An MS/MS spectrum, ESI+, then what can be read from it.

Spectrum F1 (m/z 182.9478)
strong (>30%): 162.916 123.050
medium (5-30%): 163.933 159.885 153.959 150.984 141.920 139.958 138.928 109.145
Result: Likely inorganic or metal-containing ion. Estimated probability 0.65. Observed at 2.7 min.

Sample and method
Sample origin: Fungi
Mass spectrometer: amaZon X
Preparation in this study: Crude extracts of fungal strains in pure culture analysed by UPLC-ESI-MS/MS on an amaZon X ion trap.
Method: UPLC-ESI-MS/MS, amaZon X
Material: crude extract of pure fungal culture
Setting: root endosphere isolate
Title: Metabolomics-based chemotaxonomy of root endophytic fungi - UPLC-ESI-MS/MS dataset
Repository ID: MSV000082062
